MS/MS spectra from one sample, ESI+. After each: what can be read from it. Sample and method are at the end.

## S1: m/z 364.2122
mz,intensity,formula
99.033,24,
109.102,59,C8H13+
125.060,54,C7H9O2+
135.081,40,C9H11O+
137.097,191,C9H13O+
141.055,928,C7H9O3+
142.058,39,
151.040,34,
154.846,23,
165.091,223,C10H13O2+
179.070,28,
183.103,210,C10H15O3+
217.051,33,
218.950,28,
229.086,54,
259.133,122,C16H19O3+
263.092,34,
269.117,48,C17H17O3+ (loss of C3H13NO2)
287.128,999,C17H19O4+ (loss of C3H11NO)
288.131,87,
291.345,27,
301.181,66,C19H25O3+ (loss of CH5NO2)
329.176,45,C20H25O4+ (loss of H2O + NH3)
Annotation: Likely formula C20H26O5 ([M+NH4]+, ion C20H30NO5+). Estimated probability 0.77. RT 272 s.

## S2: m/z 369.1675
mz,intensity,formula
69.888,32,
148.086,45,
161.021,88,C7H6NaO3+
188.081,222,C10H13NaO2+•
189.053,55,C9H10NaO3+
204.076,576,C10H13NaO3+•
205.084,192,C10H14NaO3+
265.829,35,
369.167,999,C20H26NaO5+ precursor
Annotation: Likely formula C20H26O5 ([M+Na]+, ion C20H26NaO5+). Estimated probability 0.85. RT 272 s.

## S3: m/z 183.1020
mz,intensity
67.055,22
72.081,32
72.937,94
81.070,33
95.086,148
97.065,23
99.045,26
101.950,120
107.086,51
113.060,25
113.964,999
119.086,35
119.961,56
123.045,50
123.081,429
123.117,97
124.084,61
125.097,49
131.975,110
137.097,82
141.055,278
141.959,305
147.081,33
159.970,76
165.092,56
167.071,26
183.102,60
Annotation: Likely formula C10H14O3 ([M+H]+, ion C10H15O3+). Much of the strong signal is not assigned to this ion. RT 273 s.

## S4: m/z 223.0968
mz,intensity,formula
91.054,107,C7H7+
93.070,83,C7H9+
95.086,72,C7H11+
101.950,138,
105.070,95,C8H9+
119.085,62,C9H11+
121.102,55,C9H13+
123.081,59,
137.096,436,C9H13O+ (loss of C3H2O3)
149.024,262,C8H5O3+ (loss of C4H10O)
149.132,61,
150.027,716,
151.029,102,
151.075,74,C9H11O2+ (loss of C3H4O2)
151.110,53,
153.055,57,C8H9O3+ (loss of C4H6O)
161.059,88,C10H9O2+ (loss of C2H6O2)
164.084,60,
165.091,999,C10H13O2+ (loss of C2H2O2)
169.087,57,C9H13O3+ (loss of C3H2O)
176.084,68,
177.055,82,C10H9O3+ (loss of C2H6O)
178.059,105,
179.107,82,C11H15O2+ (loss of CO2)
195.065,87,C10H11O4+ (loss of C2H4)
197.118,256,
199.777,55,
210.089,166,C11H14O4+•
Annotation: Likely formula C12H14O4 ([M+H]+, ion C12H15O4+). Estimated probability 0.78. RT 277 s.

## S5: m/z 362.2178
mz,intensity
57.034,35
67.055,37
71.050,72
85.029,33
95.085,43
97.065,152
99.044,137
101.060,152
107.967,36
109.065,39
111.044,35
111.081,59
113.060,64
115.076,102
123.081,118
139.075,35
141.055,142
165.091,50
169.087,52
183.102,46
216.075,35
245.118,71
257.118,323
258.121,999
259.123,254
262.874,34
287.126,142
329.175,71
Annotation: Ion formula C17H32NO7+; adduct and structure open. A better scan would help confirm this. Much of the strong signal is not assigned to this ion. RT 279 s.

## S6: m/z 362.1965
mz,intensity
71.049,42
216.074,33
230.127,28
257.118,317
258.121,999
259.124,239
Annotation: Ion formula C20H28NO5+; adduct and structure open. A better scan would help confirm this. Much of the strong signal is not assigned to this ion. RT 281 s.

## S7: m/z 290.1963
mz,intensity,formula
59.050,47,C3H7O+
95.049,83,C6H7O+
95.086,125,C7H11+
97.065,163,C6H9O+
99.044,113,C5H7O2+
99.081,58,C6H11O+
101.060,349,C5H9O2+
109.065,124,C7H9O+
111.044,163,C6H7O2+
111.081,86,C7H11O+
113.060,173,C6H9O2+
115.075,57,C6H11O2+
121.102,101,C9H13+
123.081,151,
123.117,74,C9H15+
125.096,56,C8H13O+
127.076,346,C7H11O2+
129.054,61,
131.071,60,C6H11O3+
139.112,198,C9H15O+
153.128,49,C10H17O+
167.107,184,
169.086,999,
185.118,76,C10H17O3+
209.118,59,C12H17O3+ (loss of C2H11NO2)
227.128,173,C12H19O4+ (loss of C2H9NO)
237.113,69,
273.132,53,
Annotation: Likely formula C14H24O5 ([M+NH4]+, ion C14H28NO5+). Estimated probability 0.90. RT 282 s.

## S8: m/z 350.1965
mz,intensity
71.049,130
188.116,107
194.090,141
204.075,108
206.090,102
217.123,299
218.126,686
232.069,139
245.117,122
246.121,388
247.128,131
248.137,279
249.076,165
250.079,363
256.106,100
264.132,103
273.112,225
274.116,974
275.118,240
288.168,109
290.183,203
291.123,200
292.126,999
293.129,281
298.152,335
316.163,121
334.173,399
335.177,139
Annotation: Best ion formula, uncertain: C19H28NO5+. Much of the strong signal is not assigned to this ion. RT 284 s.

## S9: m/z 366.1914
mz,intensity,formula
175.076,74,C11H11O2+
203.071,59,C12H11O3+
219.066,999,C12H11O4+
220.068,72,
221.081,56,C12H13O4+
237.076,179,C12H13O5+
247.060,801,
248.064,51,
261.113,92,C15H17O4+
265.071,611,C13H13O6+
266.075,63,
289.108,32,
307.118,49,C16H19O6+ (loss of C3H9N)
Annotation: Likely formula C19H24O6 ([M+NH4]+, ion C19H28NO6+). Estimated probability 0.85. RT 286 s.

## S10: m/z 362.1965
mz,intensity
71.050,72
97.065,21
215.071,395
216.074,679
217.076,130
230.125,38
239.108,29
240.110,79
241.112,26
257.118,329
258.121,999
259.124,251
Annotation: Ion formula C20H28NO5+; adduct and structure open. A better scan would help confirm this. Much of the strong signal is not assigned to this ion. RT 287 s.

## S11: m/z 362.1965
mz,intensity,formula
71.049,71,C4H7O+
187.076,21,
215.071,806,C13H11O3+
216.074,227,
229.122,36,
239.106,70,
242.093,21,
257.117,999,C16H17O3+
258.121,323,
259.124,25,
Annotation: Likely formula C20H24O5 ([M+NH4]+, ion C20H28NO5+). Estimated probability 0.85. RT 287 s.
Ranked candidates for C20H24O5 [M+NH4]+: CC(C)=CCC(OC(=O)C(C)C)c1coc(-c2cc(O)ccc2O)c1: 0.10; none of these: 0.90

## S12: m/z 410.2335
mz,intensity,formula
55.055,37,C4H7+
58.902,19,
66.053,23,
71.049,28,C4H7O+
83.965,27,
97.065,80,C6H9O+
113.060,30,C6H9O2+
123.081,58,
131.071,33,C6H11O3+
132.855,24,
368.186,42,C22H26NO4+ (loss of C3H6)
382.239,193,C24H32NO3+ (loss of CO)
383.243,37,
410.233,999,C25H32NO4+ precursor
Annotation: Best ion formula, uncertain: C25H32NO4+. Estimated probability 0.61. RT 287 s.

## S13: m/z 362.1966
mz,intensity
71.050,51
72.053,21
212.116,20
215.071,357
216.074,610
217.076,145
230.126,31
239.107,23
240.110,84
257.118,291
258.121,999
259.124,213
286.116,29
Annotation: Ion formula C20H28NO5+; adduct and structure open. A better scan would help confirm this. Much of the strong signal is not assigned to this ion. RT 288 s.

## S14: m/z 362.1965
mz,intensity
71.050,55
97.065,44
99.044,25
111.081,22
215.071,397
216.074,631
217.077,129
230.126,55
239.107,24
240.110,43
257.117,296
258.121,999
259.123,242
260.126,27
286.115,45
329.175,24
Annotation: Ion formula C20H28NO5+; adduct and structure open. A better scan would help confirm this. Much of the strong signal is not assigned to this ion. RT 288 s.

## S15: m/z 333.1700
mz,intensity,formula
71.050,185,C4H7O+
95.086,124,C7H11+
97.065,344,C6H9O+
99.044,113,C5H7O2+
101.060,137,C5H9O2+
111.081,150,C7H11O+
113.060,202,C6H9O2+
123.080,129,
149.060,183,C9H9O2+
169.087,129,C9H13O3+
185.096,150,C13H13O+
203.070,111,C12H11O3+
203.107,186,C13H15O2+
211.113,117,C15H15O+
217.123,781,C14H17O2+
218.126,240,
227.107,322,C15H15O2+
228.111,129,
231.066,200,C13H11O4+
231.102,137,C14H15O3+
245.118,735,C15H17O3+ (loss of C4H8O2)
246.120,257,
247.133,170,C15H19O3+ (loss of C4H6O2)
249.076,155,C13H13O5+ (loss of C6H12)
255.102,313,C16H15O3+ (loss of C3H10O2)
273.113,999,C16H17O4+ (loss of C3H8O)
274.117,407,
291.123,445,C16H19O5+ (loss of C3H6)
Annotation: Likely formula C19H24O5 ([M+H]+, ion C19H25O5+). Estimated probability 0.88. RT 292 s.

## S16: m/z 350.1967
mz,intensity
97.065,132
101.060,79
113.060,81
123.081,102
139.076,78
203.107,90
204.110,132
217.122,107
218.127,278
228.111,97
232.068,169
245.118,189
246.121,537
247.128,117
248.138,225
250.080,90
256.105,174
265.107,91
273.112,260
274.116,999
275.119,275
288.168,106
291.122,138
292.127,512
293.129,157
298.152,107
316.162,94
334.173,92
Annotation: Ion formula C19H28NO5+; adduct and structure open. A better scan would help confirm this. Much of the strong signal is not assigned to this ion. RT 292 s.

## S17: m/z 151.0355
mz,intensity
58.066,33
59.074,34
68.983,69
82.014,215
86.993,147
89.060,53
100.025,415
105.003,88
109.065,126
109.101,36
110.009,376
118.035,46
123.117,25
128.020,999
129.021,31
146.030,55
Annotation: Probably not a sample metabolite as such: magnesium adduct ion, MgC5H7N2O2+. Estimated probability 0.79. RT 292 s.

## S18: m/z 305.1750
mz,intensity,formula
70.068,62,
70.941,80,
71.050,104,C4H7O+
71.921,63,
72.001,54,
97.065,120,C6H9O+
111.081,386,C7H11O+
139.076,999,C8H11O2+
140.080,65,
154.145,67,
180.979,63,
219.102,377,C13H15O3+ (loss of C5H10O)
220.106,110,
254.023,86,
263.128,122,C15H19O4+ (loss of C3H6)
264.140,69,
287.129,246,
287.898,73,
Annotation: Best ion formula, uncertain: C18H25O4+. Estimated probability 0.78. RT 293 s.

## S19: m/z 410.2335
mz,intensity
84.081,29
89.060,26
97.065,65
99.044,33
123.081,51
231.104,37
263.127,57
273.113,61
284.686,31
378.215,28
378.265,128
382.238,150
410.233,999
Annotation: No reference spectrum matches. Formula: undetermined. Mass differences fit CO to 382.238. Low-mass fragments fit 99.044 C5H7O2+, 89.060 C4H9O2+, 84.081 C5H10N+. Possible markers: 89.060 (polyethylene glycol unit), 84.081 (lysine or pipecolate immonium). RT 293 s.

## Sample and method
Source: Homo sapiens
Mass spectrometer: Q Exactive
Treatment: peroxymonosulfate bleaching
Material: tooth crown (enamel and dentin)
Method: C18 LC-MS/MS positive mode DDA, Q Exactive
Title: phase 3 300 human teeth samples
Tags: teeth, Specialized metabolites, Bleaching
